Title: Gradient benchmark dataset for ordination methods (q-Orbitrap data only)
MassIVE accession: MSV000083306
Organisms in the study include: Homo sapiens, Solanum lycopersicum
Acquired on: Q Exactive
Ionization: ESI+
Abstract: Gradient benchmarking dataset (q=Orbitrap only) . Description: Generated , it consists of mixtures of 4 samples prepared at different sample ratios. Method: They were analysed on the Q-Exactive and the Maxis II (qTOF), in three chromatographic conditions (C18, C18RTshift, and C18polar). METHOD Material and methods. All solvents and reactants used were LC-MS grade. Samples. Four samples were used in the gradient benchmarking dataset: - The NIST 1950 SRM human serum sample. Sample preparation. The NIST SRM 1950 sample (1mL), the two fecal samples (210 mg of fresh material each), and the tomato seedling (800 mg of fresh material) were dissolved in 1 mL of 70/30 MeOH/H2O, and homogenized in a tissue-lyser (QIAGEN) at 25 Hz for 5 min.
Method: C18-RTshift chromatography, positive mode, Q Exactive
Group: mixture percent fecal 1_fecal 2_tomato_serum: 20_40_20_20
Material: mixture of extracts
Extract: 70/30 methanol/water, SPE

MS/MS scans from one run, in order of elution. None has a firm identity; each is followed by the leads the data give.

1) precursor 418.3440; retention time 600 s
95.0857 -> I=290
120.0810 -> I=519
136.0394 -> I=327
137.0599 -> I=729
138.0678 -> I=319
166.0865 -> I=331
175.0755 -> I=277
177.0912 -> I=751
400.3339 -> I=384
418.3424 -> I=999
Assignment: Neutral losses: H2O to 400.3339. Ranked ion formulas (unconfirmed): C25H44N3O2+ (93% of fragment height). The first would be C25H43N3O2 as [M+H]+. Assuming C25H44N3O2+: main product ions: 400.3339 C25H42N3O+, 177.0912 C11H13O2+, 175.0755 C11H11O2+, 166.0865 C9H12NO2+, 137.0599 C8H9O2+, 136.0394 C7H6NO2+, 120.0810 C8H10N+, 95.0857 C7H11+.

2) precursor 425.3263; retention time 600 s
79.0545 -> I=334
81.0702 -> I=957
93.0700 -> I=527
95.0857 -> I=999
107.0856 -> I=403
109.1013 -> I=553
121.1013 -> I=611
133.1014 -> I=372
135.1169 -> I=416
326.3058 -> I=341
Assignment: Ranked ion formulas (unconfirmed): C25H45O5+ (95% of fragment height). The first would be C25H44O5 as [M+H]+. Assuming C25H45O5+: assigned ions: 109.1013 C8H13+, 107.0856 C8H11+, 95.0857 C7H11+, 93.0700 C7H9+, 81.0702 C6H9+, 79.0545 C6H7+.

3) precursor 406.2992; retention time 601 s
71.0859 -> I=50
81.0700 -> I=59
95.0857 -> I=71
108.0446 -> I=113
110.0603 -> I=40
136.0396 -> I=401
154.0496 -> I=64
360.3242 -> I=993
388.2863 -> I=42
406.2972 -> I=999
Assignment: Ranked ion formulas (unconfirmed): C21H44NO4S+ (84% of fragment height). The first would be C21H43NO4S as [M+H]+. Assuming C21H44NO4S+: fragments: 108.0446 C6H6NO+, 95.0857 C7H11+, 81.0700 C6H9+, 71.0859 C5H11+.

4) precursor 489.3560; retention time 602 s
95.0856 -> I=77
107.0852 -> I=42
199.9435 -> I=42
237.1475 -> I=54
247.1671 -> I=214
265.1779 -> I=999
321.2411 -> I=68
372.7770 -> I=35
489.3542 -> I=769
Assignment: Likely formula C28H50O5 ([M+Na]+, ion C28H50NaO5+).
Structure candidates for C28H50O5 [M+Na]+, most likely first: COC(C=CCCCCCCCCCC=O)OC(C=CCCCCCCCCCC=O)OC (0.05); 11-(11-oxo-1-propoxyundec-2-enoxy)-11-propoxyundec-9-enal, CCCOC(C=CCCCCCCCC=O)OC(C=CCCCCCCCC=O)OCCC (0.05); 3-(3-hydroxytetradec-2-enoyloxy)tetradec-2-enoic acid, CCCCCCCCCCCC(O)=CC(=O)OC(=CC(=O)O)CCCCCCCCCCC (0.05); none of these (0.85)
Peaks: 489.3542 C28H50NaO5+ precursor; 321.2411 C18H34NaO3+; 265.1779 C14H26NaO3+; 247.1671 C14H24NaO2+; 107.0852 C8H11+; 95.0856 C7H11+

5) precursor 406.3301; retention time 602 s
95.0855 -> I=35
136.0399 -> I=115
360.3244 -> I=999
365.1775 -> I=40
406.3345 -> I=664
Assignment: Neutral losses: CH2O2 to 360.3244. Ranked ion formulas (unconfirmed): C23H45NNaO3+ (77% of fragment height).

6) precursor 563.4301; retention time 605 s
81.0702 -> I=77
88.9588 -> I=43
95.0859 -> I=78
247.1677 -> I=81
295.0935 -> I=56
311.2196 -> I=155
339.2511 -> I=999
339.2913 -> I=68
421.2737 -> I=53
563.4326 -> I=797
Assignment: Fragments with one fitting formula: 95.0859 C7H11+, 81.0702 C6H9+.

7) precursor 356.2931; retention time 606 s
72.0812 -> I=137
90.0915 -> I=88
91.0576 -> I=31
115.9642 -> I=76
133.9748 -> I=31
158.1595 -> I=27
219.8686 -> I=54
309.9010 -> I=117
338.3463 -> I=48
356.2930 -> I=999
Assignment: The ion is C22H39NNaO+. This ion alone may not settle the call.

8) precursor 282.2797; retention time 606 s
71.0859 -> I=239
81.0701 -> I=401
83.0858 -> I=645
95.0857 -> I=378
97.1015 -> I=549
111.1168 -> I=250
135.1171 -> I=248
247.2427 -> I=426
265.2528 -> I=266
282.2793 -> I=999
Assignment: A weak lead: FA 18:1 amide, C18H35NO, [M+H]+.
Peaks: 282.2793 C18H36NO+ precursor; 265.2528 C18H33O+; 247.2427 C18H31+; 111.1168 C8H15+; 97.1015 C7H13+; 95.0857 C7H11+; 83.0858 C6H11+; 81.0701 C6H9+; 71.0859 C5H11+

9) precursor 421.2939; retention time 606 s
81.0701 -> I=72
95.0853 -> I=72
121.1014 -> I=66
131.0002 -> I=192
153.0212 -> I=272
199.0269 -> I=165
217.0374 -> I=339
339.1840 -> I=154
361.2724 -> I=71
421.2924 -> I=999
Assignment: Neutral losses: C2H4O2 to 361.2724. Fragments with one fitting formula: 95.0853 C7H11+, 81.0701 C6H9+.

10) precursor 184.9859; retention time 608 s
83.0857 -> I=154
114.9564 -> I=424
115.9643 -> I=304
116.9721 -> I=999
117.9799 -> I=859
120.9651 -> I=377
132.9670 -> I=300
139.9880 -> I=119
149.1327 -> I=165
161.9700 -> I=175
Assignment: Likely inorganic or metal-containing ion.

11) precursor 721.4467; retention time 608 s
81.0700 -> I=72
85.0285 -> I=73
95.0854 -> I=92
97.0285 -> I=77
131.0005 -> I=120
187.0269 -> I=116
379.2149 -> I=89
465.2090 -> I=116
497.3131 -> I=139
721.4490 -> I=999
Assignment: Fragments with one fitting formula: 97.0285 C5H5O2+, 95.0854 C7H11+, 85.0285 C4H5O2+, 81.0700 C6H9+.

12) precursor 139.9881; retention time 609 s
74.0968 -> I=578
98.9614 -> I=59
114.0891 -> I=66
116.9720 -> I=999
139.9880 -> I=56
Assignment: Likely inorganic or metal-containing ion.

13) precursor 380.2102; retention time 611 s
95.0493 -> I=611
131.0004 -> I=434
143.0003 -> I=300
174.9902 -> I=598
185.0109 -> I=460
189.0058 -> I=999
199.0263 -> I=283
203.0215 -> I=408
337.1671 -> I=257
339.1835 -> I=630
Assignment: Likely metal adduct ion.

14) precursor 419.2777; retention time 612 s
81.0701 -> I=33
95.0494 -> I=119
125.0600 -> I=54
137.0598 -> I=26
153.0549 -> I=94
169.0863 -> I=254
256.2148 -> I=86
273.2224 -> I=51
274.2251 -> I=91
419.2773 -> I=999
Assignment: Fragments with one fitting formula: 153.0549 C8H9O3+, 125.0600 C7H9O2+, 95.0494 C6H7O+, 81.0701 C6H9+.

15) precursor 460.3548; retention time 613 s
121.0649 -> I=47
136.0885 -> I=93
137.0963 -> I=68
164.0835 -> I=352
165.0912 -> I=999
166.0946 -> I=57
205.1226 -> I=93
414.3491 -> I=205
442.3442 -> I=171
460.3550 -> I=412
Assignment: Neutral losses: H2O to 442.3442, CH2O2 to 414.3491. Ranked ion formulas (unconfirmed): C27H46N3O3+ (93% of fragment height); C25H51NO4P+ (93% of fragment height). The first would be C27H45N3O3 as [M+H]+. Assuming C27H46N3O3+: fragments: 442.3442 C27H44N3O2+, 414.3491 C26H44N3O+, 205.1226 C13H17O2+, 165.0912 C10H13O2+, 137.0963 C9H13O+, 121.0649 C8H9O+.
